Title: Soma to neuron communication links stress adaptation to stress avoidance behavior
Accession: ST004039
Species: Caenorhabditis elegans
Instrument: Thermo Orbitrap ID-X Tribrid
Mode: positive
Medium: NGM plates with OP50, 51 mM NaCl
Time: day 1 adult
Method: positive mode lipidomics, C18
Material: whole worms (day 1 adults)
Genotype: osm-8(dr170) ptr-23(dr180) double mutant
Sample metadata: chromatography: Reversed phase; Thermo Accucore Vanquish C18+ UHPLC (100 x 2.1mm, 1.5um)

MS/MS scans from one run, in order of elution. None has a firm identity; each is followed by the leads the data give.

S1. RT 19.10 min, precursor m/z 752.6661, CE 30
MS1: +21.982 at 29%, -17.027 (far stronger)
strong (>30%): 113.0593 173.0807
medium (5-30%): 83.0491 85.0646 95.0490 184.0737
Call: Best ion formula, uncertain: C46H88NO6+.

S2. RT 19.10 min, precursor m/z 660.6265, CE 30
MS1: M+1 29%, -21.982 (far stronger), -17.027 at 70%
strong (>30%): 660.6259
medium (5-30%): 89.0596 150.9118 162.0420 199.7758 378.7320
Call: Ion formula C41H83NNaO3+; adduct and structure open. This ion alone may not settle the call.

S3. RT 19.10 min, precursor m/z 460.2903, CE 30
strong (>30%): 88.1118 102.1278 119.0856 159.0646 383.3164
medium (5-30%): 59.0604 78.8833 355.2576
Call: Fragments with one fitting formula: 159.0646 C7H11O4+, 119.0856 C9H11+, 102.1278 C6H16N+, 88.1118 C5H14N+, 59.0604 C2H7N2+. The spectrum may be mixed.

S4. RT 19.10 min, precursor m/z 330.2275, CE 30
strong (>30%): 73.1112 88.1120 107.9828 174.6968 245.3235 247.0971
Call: Best ion formula, uncertain: C17H32NO5+. Much of the strong signal is not assigned to this ion. The spectrum may be mixed.

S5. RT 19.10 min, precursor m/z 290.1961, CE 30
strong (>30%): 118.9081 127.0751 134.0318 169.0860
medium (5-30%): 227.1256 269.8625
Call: Best ion formula, uncertain: C14H28NO5+. This scan alone may not settle the call. Much of the strong signal is not assigned to this ion. The spectrum may be mixed.

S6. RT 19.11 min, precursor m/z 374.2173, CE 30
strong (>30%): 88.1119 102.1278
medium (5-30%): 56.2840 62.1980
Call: Best ion formula, uncertain: C18H32NO7+. This scan alone may not settle the call. Confidence 0.73. The spectrum may be mixed.
Peak formulas, by exact mass: 102.1278 C6H16N+; 88.1119 C5H14N+

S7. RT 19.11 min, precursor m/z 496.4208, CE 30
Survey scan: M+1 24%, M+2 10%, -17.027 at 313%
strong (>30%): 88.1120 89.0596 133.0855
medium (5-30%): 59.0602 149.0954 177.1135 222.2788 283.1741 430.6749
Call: Best ion formula, uncertain: C26H58NO7+. Confidence 0.68.
Peak formulas, by exact mass: 283.1741 C12H27O7+; 149.0954 C10H13O+

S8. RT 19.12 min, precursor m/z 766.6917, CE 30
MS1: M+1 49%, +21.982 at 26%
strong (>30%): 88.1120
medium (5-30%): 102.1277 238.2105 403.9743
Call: Best ion formula, uncertain: C47H92NO6+. Confidence 0.89.

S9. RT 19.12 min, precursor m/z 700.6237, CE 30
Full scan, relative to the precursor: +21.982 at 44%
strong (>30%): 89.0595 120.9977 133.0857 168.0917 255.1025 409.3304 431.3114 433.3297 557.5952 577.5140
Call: Best ion formula, uncertain: C45H82NO4+. This scan alone may not settle the call.

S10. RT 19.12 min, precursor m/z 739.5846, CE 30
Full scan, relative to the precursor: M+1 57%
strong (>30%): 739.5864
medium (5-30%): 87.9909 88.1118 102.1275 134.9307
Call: Ion formula C45H80NaO6+; adduct and structure open. This ion alone may not settle the call.

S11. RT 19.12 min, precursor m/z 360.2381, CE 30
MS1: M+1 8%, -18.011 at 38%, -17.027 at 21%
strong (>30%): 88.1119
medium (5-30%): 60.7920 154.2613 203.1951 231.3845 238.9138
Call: Best ion formula, uncertain: C18H34NO6+. This scan alone may not settle the call. Much of the strong signal is not assigned to this ion.

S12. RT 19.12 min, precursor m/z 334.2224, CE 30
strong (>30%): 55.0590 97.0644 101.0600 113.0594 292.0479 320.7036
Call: Ion formula C16H32NO6+; adduct and structure open. This scan alone may not settle the call. Confidence 0.91. The spectrum may be mixed.
Peak formulas, by exact mass: 113.0594 C6H9O2+; 101.0600 C5H9O2+; 97.0644 C6H9O+

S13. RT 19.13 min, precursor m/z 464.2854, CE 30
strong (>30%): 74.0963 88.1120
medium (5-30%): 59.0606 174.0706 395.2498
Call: Best ion formula, uncertain: C22H42NO9+. This ion alone may not settle the call. Confidence 0.72. The spectrum may be mixed.
Peak formulas, by exact mass: 88.1120 C5H14N+; 74.0963 C4H12N+

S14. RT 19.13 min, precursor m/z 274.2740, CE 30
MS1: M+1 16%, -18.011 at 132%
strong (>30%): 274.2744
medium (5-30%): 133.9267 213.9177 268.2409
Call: Best ion formula, uncertain: C16H36NO2+.

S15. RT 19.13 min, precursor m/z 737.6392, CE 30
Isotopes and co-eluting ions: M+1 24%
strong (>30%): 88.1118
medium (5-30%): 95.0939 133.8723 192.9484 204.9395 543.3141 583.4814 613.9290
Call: Best ion formula, uncertain: C44H85N2O6+. This ion alone may not settle the call.

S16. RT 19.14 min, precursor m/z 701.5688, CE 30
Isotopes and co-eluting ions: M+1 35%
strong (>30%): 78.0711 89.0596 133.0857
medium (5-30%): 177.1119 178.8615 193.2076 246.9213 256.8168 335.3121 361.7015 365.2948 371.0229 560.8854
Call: Ion formula C42H78NaO6+; adduct and structure open. This ion alone may not settle the call. Much of the strong signal is not assigned to this ion.

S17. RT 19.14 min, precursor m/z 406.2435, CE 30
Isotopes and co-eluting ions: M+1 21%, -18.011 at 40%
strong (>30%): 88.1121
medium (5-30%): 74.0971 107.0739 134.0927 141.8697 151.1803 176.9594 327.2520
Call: Best ion formula, uncertain: C19H36NO8+. This scan alone may not settle the call. Confidence 0.85.

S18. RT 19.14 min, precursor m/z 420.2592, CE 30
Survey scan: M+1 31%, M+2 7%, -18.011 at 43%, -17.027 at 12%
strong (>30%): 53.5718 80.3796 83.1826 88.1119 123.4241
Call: Best ion formula, uncertain: C20H38NO8+. This scan alone may not settle the call. Much of the strong signal is not assigned to this ion.

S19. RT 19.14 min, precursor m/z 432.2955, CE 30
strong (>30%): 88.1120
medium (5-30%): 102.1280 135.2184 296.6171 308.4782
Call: Best ion formula, uncertain: C22H42NO7+. Confidence 0.69. The spectrum may be mixed.
Peak formulas, by exact mass: 102.1280 C6H16N+; 88.1120 C5H14N+
Structure candidates for C22H38O7 [M+NH4]+, most likely first: 30% Ascorbyl palmitate, CCCCCCCCCCCCCCCC(=O)OCC(O)C1OC(=O)C(O)=C1O; 70% something else

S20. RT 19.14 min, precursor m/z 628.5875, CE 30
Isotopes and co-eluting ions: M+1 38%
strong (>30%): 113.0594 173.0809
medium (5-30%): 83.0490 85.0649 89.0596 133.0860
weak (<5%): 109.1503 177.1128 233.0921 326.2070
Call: Best ion formula, uncertain: C38H78NO5+. Confidence 0.79.
Peak formulas, by exact mass: 173.0809 C8H13O4+; 113.0594 C6H9O2+; 85.0649 C5H9O+; 83.0490 C5H7O+

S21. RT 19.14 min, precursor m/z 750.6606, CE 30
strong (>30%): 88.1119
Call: Best ion formula, uncertain: C46H88NO6+. Confidence 0.71. The spectrum may be mixed.

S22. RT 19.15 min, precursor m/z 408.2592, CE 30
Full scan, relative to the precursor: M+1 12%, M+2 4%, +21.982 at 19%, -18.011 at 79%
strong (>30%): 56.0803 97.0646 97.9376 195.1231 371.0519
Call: Best ion formula, uncertain: C19H38NO8+. This scan alone may not settle the call. Much of the strong signal is not assigned to this ion.

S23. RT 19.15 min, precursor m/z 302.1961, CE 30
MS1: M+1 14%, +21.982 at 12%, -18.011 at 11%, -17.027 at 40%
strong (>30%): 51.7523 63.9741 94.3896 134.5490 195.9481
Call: Best ion formula, uncertain: C15H28NO5+. This scan alone may not settle the call. Much of the strong signal is not assigned to this ion.

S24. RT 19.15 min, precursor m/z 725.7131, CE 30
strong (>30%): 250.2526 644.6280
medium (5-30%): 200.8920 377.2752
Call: Tentatively the lipid Cer 45:1;O3 (C45H89NO4, [M+NH4]+). Confidence 0.65. The spectrum may be mixed.
Peak formulas, by exact mass: 250.2526 C17H32N+

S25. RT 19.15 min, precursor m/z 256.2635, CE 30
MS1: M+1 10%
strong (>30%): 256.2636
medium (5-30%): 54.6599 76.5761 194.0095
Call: Best ion formula, uncertain: C16H34NO+. Possibly formed in the source.

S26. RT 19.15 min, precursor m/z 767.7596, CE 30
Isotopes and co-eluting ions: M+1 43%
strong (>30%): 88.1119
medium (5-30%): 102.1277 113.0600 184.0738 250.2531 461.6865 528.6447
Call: Fragments with one fitting formula: 102.1277 C6H16N+, 88.1119 C5H14N+.

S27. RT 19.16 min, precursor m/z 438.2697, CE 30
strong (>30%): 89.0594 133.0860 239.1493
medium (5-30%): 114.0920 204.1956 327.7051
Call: Best ion formula, uncertain: C20H40NO9+. This scan alone may not settle the call. Confidence 0.72. The spectrum may be mixed.
Peak formulas, by exact mass: 239.1493 C10H23O6+ loss of C10H17NO3; 204.1956 C11H26NO2+; 133.0860 C6H13O3+; 114.0920 C6H12NO+; 89.0594 C4H9O2+

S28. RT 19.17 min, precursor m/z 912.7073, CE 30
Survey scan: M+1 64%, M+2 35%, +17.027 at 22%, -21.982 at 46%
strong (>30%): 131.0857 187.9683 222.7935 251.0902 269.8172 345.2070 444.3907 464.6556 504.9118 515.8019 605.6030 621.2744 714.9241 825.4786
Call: Best ion formula, uncertain: C59H94NO6+. Much of the strong signal is not assigned to this ion.

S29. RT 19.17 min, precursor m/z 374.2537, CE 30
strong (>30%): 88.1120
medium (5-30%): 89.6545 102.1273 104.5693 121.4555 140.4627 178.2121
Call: Best ion formula, uncertain: C19H36NO6+. Much of the strong signal is not assigned to this ion. The spectrum may be mixed.
